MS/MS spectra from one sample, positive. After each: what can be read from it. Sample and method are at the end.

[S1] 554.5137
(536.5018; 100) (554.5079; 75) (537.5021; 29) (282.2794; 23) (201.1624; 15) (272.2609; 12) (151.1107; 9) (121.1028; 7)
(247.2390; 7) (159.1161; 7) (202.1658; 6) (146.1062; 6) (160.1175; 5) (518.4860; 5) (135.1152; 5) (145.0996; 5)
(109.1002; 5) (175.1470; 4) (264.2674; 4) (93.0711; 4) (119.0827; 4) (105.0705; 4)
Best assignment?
Losses from the precursor: H2O to 536.5018. Ranked ion formulas (unconfirmed): C34H68NO4+ (49% of fragment height). Top candidate: [M+H]+ of C34H67NO4. Under C34H68NO4+: peaks explained: 536.5018 C34H66NO3+, 282.2794 C18H36NO+, 264.2674 C18H34N+, 201.1624 C15H21+, 159.1161 C12H15+, 151.1107 C10H15O+, 109.1002 C8H13+. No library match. It comes off at 17.2 min.

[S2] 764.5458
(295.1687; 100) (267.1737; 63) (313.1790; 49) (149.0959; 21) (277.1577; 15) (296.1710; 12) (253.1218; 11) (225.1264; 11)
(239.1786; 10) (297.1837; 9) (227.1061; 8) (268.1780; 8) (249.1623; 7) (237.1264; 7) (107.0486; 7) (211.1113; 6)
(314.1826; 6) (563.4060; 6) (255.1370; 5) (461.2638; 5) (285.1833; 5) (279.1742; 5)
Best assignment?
Low-mass fragments fit 149.0959 C10H13O+, 107.0486 C7H7O+. No formula scored well. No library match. It comes off at 17.8 min.

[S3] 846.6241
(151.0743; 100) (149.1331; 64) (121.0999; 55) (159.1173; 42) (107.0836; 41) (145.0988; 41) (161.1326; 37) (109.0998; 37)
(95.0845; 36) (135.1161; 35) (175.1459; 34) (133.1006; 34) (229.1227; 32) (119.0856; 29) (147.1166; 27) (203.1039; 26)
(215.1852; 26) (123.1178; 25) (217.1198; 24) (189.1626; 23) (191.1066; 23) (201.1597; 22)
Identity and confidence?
Low-mass fragments fit 119.0856 C9H11+, 95.0845 C7H11+. No formula scored well. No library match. It comes off at 17.5 min.

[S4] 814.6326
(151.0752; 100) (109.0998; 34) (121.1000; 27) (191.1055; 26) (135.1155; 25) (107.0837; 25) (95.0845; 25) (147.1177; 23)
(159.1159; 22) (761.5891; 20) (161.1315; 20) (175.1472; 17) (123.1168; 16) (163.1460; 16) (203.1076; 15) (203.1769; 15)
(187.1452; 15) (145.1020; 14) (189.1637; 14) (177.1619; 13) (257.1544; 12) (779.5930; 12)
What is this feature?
Losses from the precursor: H2O + NH3 to 779.5930. Low-mass fragments fit 159.1159 C12H15+, 151.0752 C9H11O2+, 95.0845 C7H11+. No formula scored well. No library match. It comes off at 17.5 min.

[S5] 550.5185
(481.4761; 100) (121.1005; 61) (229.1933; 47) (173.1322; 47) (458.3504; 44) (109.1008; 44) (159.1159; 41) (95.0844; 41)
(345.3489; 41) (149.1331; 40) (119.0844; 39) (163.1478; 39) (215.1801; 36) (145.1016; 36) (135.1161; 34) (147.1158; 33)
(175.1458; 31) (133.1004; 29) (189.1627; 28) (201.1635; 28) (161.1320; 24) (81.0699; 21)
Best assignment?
Ranked ion formulas (unconfirmed): C35H68NO3+ (71% of fragment height). Top candidate: [M+H]+ of C35H67NO3. Under C35H68NO3+: main product ions: 345.3489 C25H45+, 229.1933 C17H25+, 201.1635 C15H21+, 189.1627 C14H21+, 163.1478 C12H19+, 159.1159 C12H15+, 145.1016 C11H13+, 119.0844 C9H11+, 109.1008 C8H13+, 95.0844 C7H11+, 81.0699 C6H9+. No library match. It comes off at 17.5 min.

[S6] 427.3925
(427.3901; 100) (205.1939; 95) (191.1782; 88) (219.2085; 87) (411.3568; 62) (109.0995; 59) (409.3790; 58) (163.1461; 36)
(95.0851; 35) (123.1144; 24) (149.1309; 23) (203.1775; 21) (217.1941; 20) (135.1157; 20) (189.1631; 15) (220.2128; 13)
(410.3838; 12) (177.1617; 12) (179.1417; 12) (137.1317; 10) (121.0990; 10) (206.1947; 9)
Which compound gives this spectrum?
The ion is C30H51O+. A better scan would help confirm this. It comes off at 17.1 min.

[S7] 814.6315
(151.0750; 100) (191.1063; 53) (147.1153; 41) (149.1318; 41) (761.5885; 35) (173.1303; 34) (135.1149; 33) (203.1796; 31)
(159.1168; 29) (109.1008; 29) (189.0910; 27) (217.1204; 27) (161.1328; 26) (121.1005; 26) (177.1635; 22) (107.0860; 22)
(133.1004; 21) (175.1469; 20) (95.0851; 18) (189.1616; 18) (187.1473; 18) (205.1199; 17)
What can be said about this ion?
Low-mass fragments fit 159.1168 C12H15+, 109.1008 C8H13+, 95.0851 C7H11+. No formula scored well. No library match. It comes off at 17.0 min.

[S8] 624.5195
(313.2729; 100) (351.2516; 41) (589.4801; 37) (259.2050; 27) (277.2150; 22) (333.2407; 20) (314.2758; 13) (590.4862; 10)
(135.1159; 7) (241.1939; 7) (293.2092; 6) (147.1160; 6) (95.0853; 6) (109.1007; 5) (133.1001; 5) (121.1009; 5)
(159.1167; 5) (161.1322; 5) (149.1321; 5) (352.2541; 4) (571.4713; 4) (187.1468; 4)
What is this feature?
Ion C37H70NO6+, likely [M+NH4]+ of C37H66O6; structure open. Class: Glycerolipids. Confidence 0.95. It comes off at 17.4 min.
Peaks:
589.4801: C37H65O5+ loss of H2O + NH3
571.4713: C37H63O4+ loss of 2 H2O + NH3
351.2516: C21H35O4+
333.2407: C21H33O3+
313.2729: C19H37O3+
293.2092: C18H29O3+
277.2150: C18H29O2+
259.2050: C18H27O+
241.1939: C18H25+
187.1468: C14H19+
159.1167: C12H15+
109.1007: C8H13+
95.0853: C7H11+

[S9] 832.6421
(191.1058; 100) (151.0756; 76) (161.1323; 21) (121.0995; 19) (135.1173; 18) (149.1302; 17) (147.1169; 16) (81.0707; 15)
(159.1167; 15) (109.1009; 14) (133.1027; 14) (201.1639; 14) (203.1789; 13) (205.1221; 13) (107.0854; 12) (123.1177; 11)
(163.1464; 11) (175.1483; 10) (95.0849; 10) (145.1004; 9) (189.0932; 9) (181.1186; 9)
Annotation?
Best ion formula, uncertain: C53H86NO6+. Confidence 0.61. It comes off at 17.8 min.
Peaks:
205.1221: C13H17O2+
203.1789: C15H23+
201.1639: C15H21+
191.1058: C12H15O2+
159.1167: C12H15+
151.0756: C9H11O2+
145.1004: C11H13+
109.1009: C8H13+
107.0854: C8H11+
95.0849: C7H11+

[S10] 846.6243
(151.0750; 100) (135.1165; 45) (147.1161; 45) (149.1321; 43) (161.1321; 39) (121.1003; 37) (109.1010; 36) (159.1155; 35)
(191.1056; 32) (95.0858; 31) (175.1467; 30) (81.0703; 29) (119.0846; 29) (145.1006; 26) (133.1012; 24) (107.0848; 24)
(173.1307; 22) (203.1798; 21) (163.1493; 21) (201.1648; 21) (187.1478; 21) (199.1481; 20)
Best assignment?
Low-mass fragments fit 159.1155 C12H15+, 145.1006 C11H13+, 119.0846 C9H11+, 109.1010 C8H13+, 107.0848 C8H11+, 95.0858 C7H11+, 81.0703 C6H9+. No formula scored well. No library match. It comes off at 17.0 min.

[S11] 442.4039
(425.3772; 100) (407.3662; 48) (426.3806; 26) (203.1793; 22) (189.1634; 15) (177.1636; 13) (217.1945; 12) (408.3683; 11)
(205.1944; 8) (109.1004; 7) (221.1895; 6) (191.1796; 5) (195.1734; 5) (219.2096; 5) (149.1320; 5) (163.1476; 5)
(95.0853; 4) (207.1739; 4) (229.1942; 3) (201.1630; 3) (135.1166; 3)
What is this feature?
Ion C30H52NO+, likely [M+NH4]+ of C30H48O; structure open. A better scan would help confirm this. Confidence 0.90. It comes off at 17.8 min.
Peaks:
425.3772: C30H49O+ loss of NH3
407.3662: C30H47+ loss of H2O + NH3
221.1895: C15H25O+
219.2096: C16H27+
217.1945: C16H25+
205.1944: C15H25+
203.1793: C15H23+
195.1734: C13H23O+
191.1796: C14H23+
189.1634: C14H21+
177.1636: C13H21+
163.1476: C12H19+
109.1004: C8H13+
95.0853: C7H11+

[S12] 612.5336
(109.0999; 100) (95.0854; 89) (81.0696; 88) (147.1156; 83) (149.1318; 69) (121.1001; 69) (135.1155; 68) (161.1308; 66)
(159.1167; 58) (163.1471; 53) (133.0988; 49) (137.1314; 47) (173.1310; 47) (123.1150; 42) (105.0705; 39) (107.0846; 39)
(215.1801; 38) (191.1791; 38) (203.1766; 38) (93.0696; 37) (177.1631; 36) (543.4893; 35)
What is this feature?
Best ion formula, uncertain: C40H70NO3+. Confidence 0.81. It comes off at 17.5 min.
Peaks:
191.1791: C14H23+
177.1631: C13H21+
163.1471: C12H19+
159.1167: C12H15+
137.1314: C10H17+
109.0999: C8H13+
107.0846: C8H11+
95.0854: C7H11+
93.0696: C7H9+
81.0696: C6H9+

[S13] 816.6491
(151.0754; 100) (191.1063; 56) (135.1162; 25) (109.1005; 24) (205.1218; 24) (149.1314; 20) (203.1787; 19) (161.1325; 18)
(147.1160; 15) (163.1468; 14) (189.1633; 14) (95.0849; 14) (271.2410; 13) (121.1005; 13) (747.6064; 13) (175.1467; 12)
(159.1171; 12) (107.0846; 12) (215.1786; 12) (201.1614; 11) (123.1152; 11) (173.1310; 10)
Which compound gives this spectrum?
Low-mass fragments fit 163.1468 C12H19+, 151.0754 C9H11O2+, 109.1005 C8H13+, 107.0846 C8H11+, 95.0849 C7H11+. No formula scored well. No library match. It comes off at 17.8 min.

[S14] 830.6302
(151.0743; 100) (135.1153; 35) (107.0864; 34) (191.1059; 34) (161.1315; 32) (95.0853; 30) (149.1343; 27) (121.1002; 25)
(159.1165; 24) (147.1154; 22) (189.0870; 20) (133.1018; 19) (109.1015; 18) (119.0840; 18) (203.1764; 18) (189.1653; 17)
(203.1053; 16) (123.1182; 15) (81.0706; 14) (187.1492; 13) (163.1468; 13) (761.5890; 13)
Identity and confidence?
Low-mass fragments fit 163.1468 C12H19+, 159.1165 C12H15+, 109.1015 C8H13+, 95.0853 C7H11+. No formula scored well. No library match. It comes off at 17.2 min.

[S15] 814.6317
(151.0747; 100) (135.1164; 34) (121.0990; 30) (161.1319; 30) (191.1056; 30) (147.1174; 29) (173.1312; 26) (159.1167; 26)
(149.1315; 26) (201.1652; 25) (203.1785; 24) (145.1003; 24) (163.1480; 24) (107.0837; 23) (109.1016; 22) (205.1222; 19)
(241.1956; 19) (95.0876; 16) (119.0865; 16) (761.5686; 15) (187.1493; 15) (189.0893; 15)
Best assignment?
Low-mass fragments fit 163.1480 C12H19+, 159.1167 C12H15+, 145.1003 C11H13+, 109.1016 C8H13+. No formula scored well. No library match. It comes off at 17.1 min.

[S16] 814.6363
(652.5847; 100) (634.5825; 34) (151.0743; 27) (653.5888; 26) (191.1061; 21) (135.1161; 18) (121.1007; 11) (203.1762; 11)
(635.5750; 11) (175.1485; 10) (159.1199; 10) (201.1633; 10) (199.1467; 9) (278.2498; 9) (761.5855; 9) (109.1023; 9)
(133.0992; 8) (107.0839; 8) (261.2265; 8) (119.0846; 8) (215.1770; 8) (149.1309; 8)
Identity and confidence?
Losses from the precursor: C6H10O5 to 652.5847. Low-mass fragments fit 119.0846 C9H11+. No formula scored well. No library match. It comes off at 17.3 min.

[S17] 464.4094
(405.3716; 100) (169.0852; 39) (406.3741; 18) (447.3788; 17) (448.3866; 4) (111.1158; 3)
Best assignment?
Best ion formula, uncertain: C29H54NO3+. This spectrum alone may not be enough to confirm it. Confidence 0.62. It comes off at 17.3 min.
Peaks:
405.3716: C27H49O2+ loss of C2H5NO
169.0852: C9H13O3+

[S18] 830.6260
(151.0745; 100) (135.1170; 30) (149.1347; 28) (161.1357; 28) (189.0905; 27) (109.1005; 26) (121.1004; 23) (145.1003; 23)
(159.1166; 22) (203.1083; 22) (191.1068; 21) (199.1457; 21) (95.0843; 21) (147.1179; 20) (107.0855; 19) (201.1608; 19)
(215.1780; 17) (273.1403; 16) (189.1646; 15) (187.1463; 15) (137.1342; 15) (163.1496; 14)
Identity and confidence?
Best ion formula, uncertain: C53H84NO6+. Confidence 0.59. It comes off at 17.2 min.
Peaks:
215.1780: C16H23+
191.1068: C12H15O2+
189.0905: C12H13O2+
159.1166: C12H15+
151.0745: C9H11O2+
145.1003: C11H13+
109.1005: C8H13+
107.0855: C8H11+
95.0843: C7H11+

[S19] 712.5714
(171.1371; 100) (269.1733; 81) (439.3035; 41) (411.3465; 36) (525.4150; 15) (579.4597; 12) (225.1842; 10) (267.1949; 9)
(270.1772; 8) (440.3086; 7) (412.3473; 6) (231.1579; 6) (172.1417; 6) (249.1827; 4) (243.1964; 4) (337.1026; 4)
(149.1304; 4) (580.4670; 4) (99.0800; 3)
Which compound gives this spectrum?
Ion C41H78NO8+, likely [M+NH4]+ of C41H74O8; structure open. Confidence 0.90. It comes off at 17.8 min.
Peaks:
579.4597: C35H63O6+
525.4150: C31H57O6+
439.3035: C25H43O6+
411.3465: C25H47O4+
269.1733: C15H25O4+
267.1949: C16H27O3+
231.1579: C12H23O4+
225.1842: C14H25O2+
171.1371: C10H19O2+

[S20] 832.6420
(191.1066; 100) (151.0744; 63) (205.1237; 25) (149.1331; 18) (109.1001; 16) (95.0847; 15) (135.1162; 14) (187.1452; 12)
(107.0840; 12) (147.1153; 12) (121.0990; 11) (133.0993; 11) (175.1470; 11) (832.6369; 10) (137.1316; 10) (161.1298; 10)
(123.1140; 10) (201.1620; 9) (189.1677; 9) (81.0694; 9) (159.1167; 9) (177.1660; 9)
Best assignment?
Best ion formula, uncertain: C53H86NO6+. Confidence 0.61. It comes off at 17.7 min.
Peaks:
832.6369: C53H86NO6+ precursor
191.1066: C12H15O2+
159.1167: C12H15+
151.0744: C9H11O2+
137.1316: C10H17+
109.1001: C8H13+
95.0847: C7H11+
81.0694: C6H9+

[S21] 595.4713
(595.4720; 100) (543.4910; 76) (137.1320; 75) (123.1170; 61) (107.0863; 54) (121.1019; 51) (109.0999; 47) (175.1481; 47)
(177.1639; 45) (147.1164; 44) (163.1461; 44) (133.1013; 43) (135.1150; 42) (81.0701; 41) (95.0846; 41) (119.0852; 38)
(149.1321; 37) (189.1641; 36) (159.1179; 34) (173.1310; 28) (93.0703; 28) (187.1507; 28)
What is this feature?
The ion is C39H63O4+. It comes off at 17.6 min.

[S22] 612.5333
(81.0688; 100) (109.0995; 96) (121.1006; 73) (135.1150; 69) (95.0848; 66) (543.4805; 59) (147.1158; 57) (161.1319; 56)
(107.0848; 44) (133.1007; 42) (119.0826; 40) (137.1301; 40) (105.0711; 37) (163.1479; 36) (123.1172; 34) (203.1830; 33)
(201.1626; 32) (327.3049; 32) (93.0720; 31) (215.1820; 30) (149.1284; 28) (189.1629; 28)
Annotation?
Best ion formula, uncertain: C40H70NO3+. Confidence 0.81. It comes off at 17.2 min.
Peaks:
543.4805: C39H61N+•
327.3049: C24H39+
201.1626: C15H21+
189.1629: C14H21+
163.1479: C12H19+
107.0848: C8H11+
95.0848: C7H11+
81.0688: C6H9+

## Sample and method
Source given for the study: eudicotyledons
Mass spectrometer: Maxis II q-TOF
Preparation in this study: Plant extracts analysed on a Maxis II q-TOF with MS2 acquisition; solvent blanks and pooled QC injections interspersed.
Dataset: Various plant parts
